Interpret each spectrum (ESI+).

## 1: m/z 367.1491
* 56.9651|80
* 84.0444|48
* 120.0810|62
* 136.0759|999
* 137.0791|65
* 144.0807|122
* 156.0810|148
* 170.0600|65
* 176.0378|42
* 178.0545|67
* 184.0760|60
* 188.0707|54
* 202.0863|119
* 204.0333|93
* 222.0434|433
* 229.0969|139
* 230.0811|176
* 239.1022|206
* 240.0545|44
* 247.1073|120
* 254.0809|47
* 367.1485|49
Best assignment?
Fragments with one fitting formula: 156.0810 C11H10N+, 144.0807 C10H10N+, 136.0759 C8H10NO+, 120.0810 C8H10N+. Eluted at 30 s.

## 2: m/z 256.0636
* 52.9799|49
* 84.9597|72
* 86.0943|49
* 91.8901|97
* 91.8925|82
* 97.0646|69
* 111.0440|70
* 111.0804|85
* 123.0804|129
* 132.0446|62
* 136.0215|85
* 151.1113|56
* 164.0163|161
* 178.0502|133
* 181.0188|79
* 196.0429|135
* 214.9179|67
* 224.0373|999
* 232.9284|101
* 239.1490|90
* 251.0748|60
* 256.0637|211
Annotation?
Likely formula C11H13NO4S ([M+H]+, ion C11H14NO4S+). Eluted at 200 s.
Peak formulas, by exact mass: 256.0637 precursor; 224.0373 C10H10NO3S+ (CH4O lost); 196.0429 C9H10NO2S+ (C2H4O2 lost); 178.0502 C9H8NO3+ (C2H6OS lost); 164.0163 C8H6NOS+ (C3H8O3 lost); 136.0215 C7H6NS+ (C4H8O4 lost); 132.0446 C8H6NO+ (C3H8O3S lost); 123.0804 C8H11O+ (C3H3NO3S lost); 111.0804 C7H11O+ (C4H3NO3S lost); 111.0440 C6H7O2+ (C5H7NO2S lost); 97.0646 C6H9O+ (C5H5NO3S lost)

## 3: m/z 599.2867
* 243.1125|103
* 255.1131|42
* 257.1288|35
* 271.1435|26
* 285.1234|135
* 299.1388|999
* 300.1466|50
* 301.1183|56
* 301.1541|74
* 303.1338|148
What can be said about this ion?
Tentatively C=CC1=C(C)C(=Cc2[nH]c(Cc3[nH]c(C=C4NC(=O)C(C)=C4C=C)c(C)c3CCC(=O)O)c(CCC(=O)OC)c2C)NC1=O or a related isomer (C34H38N4O6, [M+H]+). Likely class: Tetrapyrroles and derivatives. Eluted at 251 s.
Peak formulas, by exact mass: 303.1338 C16H19N2O4+; 301.1541 C17H21N2O3+; 301.1183 C16H17N2O4+; 299.1388 C17H19N2O3+; 285.1234 C16H17N2O3+; 255.1131 C15H15N2O2+; 243.1125 C14H15N2O2+
Candidates for C34H38N4O6 [M+H]+, with the chance of each: C=CC1=C(C)C(=Cc2[nH]c(Cc3[nH]c(C=C4NC(=O)C(C)=C4C=C)c(C)c3CCC(=O)O)c(CCC(=O)OC)c2C)NC1=O 7%; C=CC1=C(C)C(=O)NC1=Cc1[nH]c(Cc2[nH]c(C=C3NC(=O)C(C)=C3C=C)c(C)c2CCC(=O)OC)c(CCC(=O)O)c1C 4%; other 89%

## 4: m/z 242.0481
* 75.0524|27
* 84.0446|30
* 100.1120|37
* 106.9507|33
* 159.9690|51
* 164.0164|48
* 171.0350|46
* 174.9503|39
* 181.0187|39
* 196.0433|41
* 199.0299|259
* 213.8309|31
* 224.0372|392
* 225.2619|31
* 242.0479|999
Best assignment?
Likely formula C10H11NO4S ([M+H]+, ion C10H12NO4S+). Eluted at 150 s.
Peak formulas, by exact mass: 242.0479 precursor; 224.0372 C10H10NO3S+ (H2O lost); 199.0299 C8H9NO3S+•; 196.0433 C9H10NO2S+ (CH2O2 lost); 171.0350 C7H9NO2S+•; 164.0164 C8H6NOS+ (C2H6O3 lost); 159.9690 C4H2NO4S+ (C6H10 lost); 84.0446 C4H6NO+ (C6H6O3S lost)

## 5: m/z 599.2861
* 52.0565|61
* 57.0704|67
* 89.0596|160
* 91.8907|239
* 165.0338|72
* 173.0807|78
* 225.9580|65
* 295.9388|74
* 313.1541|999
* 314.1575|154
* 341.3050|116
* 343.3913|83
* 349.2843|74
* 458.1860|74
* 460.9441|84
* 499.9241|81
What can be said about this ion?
Ion formula probably C34H39N4O6+. Eluted at 346 s.
Peak formulas, by exact mass: 313.1541 C18H21N2O3+; 173.0807 C8H13O4+; 57.0704 C4H9+
Candidates for C34H38N4O6 [M+H]+, with the chance of each: C=CC1=C(C)C(=O)NC1=Cc1[nH]c(C(C)c2[nH]c(C=C3NC(=O)C(C)=C3C=C)c(C)c2CCC(=O)O)c(CCC(=O)O)c1C 13%; C=CC1=C(C)C(=O)NC1=CC1=NC(C(C)c2[nH]c(C=C3NC(=O)C(C)=C3C=C)c(C)c2CCC(=O)O)C(CCC(=O)O)=C1C 5%; C=CC1=C(C)C(=Cc2[nH]c(Cc3[nH]c(C=C4NC(=O)C(C)=C4C=C)c(C)c3CCC(=O)O)c(CCC(=O)OC)c2C)NC1=O 4%; other 78%

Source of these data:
Sample origin: Mus sp.
MS platform: Q Exactive
Preparation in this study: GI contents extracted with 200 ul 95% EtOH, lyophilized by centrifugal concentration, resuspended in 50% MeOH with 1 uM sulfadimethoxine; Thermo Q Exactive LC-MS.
Material: small intestine lumen contents
Project: Mice GI lumen contents
MassIVE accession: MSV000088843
